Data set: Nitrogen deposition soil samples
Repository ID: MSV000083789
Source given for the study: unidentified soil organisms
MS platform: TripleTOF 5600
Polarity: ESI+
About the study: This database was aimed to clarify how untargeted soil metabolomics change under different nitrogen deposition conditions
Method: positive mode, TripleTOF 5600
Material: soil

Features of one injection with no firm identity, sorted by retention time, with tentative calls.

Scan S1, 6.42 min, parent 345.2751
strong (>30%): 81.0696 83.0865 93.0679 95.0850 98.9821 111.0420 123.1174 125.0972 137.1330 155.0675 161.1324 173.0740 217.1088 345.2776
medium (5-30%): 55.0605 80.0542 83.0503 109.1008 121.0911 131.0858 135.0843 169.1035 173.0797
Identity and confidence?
Low-mass fragments fit 137.1330 C10H17+, 131.0858 C10H11+, 125.0972 C8H13O+, 123.1174 C9H15+, 109.1008 C8H13+, 95.0850 C7H11+, 83.0865 C6H11+, 83.0503 C5H7O+, 81.0696 C6H9+. No confident formula. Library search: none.

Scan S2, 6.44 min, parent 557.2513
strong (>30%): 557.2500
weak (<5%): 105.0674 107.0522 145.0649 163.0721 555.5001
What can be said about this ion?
Tentative composition C32H38NaO7+. Another ion of the same compound would help confirm this.

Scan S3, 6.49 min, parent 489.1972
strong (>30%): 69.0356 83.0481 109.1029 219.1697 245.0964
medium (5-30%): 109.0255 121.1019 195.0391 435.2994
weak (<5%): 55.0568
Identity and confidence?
Tentative composition C22H33O12+. A better scan would help confirm this.

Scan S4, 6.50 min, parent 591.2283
strong (>30%): 83.0494 [C5H7O+] 227.0927 [C11H15O5+] 349.1147 [C14H21O10+] 409.1327 [C16H25O12+]
medium (5-30%): 97.0299 101.0586 127.0387 [C6H7O3+] 173.0745 185.0783 221.0704 237.1006 245.1020 [C11H17O6+] 261.2205 [C18H29O+] 267.0870 [C13H15O6+] 278.2452 291.1086 [C12H19O8+] 295.0738 [C21H11O2+] 313.0669 349.0871 378.1356 381.1367 384.2424 410.1364 411.1411 428.1638 529.1909 [C24H33O13+ loss of C2H6O2] 574.2960 591.2354 [C26H39O15+ (precursor)]
What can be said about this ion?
Tentative composition C26H39O15+.

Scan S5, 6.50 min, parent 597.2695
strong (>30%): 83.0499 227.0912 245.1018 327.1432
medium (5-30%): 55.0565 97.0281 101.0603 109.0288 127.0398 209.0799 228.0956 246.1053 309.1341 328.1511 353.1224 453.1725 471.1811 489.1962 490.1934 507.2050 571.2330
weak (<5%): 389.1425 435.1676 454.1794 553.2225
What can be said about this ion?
Low-mass fragments fit 127.0398 C6H7O3+, 101.0603 C5H9O2+, 83.0499 C5H7O+. Tentative formulas, best first: C28H46NaO10S+ 0.13. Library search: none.

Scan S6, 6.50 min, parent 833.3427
strong (>30%): 227.0953 245.1033 [C11H17O6+] 327.1402 [C23H19O2+] 489.1926
medium (5-30%): 83.0495 [C5H7O+] 101.0596 [C5H9O2+] 109.0274 127.0393 [C6H7O3+] 209.0826 263.1151 335.1086 [C24H15O2+] 353.1178 [C24H17O3+] 389.1292 [C13H25O13+] 435.1701 [C15H31O14+] 453.1785 [C22H29O10+] 453.2238 [C34H29O+] 471.1821 507.2092 [C22H35O13+] 571.2248 [C23H39O16+]
weak (<5%): 209.0706 409.1459
Which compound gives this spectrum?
Tentative composition C38H57O20+.

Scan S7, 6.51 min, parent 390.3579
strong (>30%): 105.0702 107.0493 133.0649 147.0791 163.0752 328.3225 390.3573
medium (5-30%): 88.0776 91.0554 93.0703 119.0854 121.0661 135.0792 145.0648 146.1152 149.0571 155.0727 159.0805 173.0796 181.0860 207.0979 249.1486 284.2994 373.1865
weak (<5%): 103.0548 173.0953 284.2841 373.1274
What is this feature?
Tentative composition C22H48NO4+.

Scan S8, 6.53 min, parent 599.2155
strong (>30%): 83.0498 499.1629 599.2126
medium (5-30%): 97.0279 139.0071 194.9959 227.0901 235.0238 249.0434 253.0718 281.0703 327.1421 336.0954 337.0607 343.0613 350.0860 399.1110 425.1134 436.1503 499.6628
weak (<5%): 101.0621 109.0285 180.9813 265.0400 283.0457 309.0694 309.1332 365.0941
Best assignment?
Low-mass fragments fit 83.0498 C5H7O+. No confident formula. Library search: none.

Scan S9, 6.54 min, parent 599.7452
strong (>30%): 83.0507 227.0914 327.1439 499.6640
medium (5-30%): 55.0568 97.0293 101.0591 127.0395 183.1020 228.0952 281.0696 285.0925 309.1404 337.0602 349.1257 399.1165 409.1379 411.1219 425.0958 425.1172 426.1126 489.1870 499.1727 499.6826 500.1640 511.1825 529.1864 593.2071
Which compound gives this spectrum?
Low-mass fragments fit 127.0395 C6H7O3+, 97.0293 C5H5O2+. No confident formula. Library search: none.

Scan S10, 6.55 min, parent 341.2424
strong (>30%): 46.0691 65.0398 69.0334 [C4H5O+] 71.0499 [C4H7O+] 79.0537 [C6H7+] 81.0704 [C6H9+] 91.0532 95.0866 [C7H11+] 98.0731 100.0816 107.0865 [C8H11+] 109.1028 111.0844 121.1004 [C9H13+] 131.0858 [C10H11+] 149.1237 159.1159 163.1134 208.1695 [C13H22NO+] 235.2059 [C16H27O+] 251.0486 261.2100 [C17H27NO+•] 277.2130 [C13H29N2O4+ loss of C5H4]
medium (5-30%): 41.0423 93.0692 [C7H9+] 95.0486 [C6H7O+] 109.0727 211.0764
Best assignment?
Tentative composition C18H33N2O4+. A better scan would help confirm this.

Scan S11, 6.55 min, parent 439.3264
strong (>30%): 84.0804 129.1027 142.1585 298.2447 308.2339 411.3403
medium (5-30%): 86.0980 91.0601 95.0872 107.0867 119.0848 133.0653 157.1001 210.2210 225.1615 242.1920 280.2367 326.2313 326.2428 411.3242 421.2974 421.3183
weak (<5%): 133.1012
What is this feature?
Mass differences fit H2O to 421.3183. Low-mass fragments fit 142.1585 C9H20N+, 107.0867 C8H11+, 84.0804 C5H10N+. No confident formula. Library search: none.

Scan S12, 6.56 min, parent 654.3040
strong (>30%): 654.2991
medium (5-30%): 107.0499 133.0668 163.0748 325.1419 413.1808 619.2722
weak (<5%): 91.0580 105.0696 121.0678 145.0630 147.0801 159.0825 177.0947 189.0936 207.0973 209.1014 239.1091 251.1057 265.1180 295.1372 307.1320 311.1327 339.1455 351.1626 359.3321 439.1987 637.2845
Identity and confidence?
Low-mass fragments fit 107.0499 C7H7O+, 105.0696 C8H9+. No confident formula. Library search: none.

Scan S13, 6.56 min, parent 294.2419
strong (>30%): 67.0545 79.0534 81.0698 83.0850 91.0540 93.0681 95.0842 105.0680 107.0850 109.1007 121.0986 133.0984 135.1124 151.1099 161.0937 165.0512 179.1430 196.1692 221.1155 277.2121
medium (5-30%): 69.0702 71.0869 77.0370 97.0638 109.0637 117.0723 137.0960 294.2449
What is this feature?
The ion is C18H32NO2+. A better scan would help confirm this.

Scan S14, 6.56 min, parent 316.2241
strong (>30%): 316.2250 [C18H31NNaO2+ (precursor)]
medium (5-30%): 55.0552 [C4H7+] 57.0729 67.0553 [C5H7+] 69.0705 [C5H9+] 71.0844 81.0710 [C6H9+] 83.0857 [C6H11+] 95.0860 [C7H11+] 97.1038 107.0851 [C8H11+] 109.1013 [C8H13+] 123.1227 133.1060 139.1088 [C7H16NaO+] 141.1253 147.1165 [C11H15+] 165.1682 245.2338 251.2378 [C17H31O+ loss of CNNaO] 256.2585 263.2378 [C18H31O+ loss of NNaO]
weak (<5%): 91.0514 99.0804 [C6H11O+] 111.1201 153.1289 207.1772 208.0411
Annotation?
Tentative composition C18H31NNaO2+. Another ion of the same compound would help confirm this.

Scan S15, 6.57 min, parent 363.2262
strong (>30%): 186.1264 [C11H17NNa+]
medium (5-30%): 109.1000 299.1887
weak (<5%): 81.0716 177.0844 346.1551
Best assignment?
Tentative composition C18H32N2NaO4+. Another ion of the same compound would help confirm this.
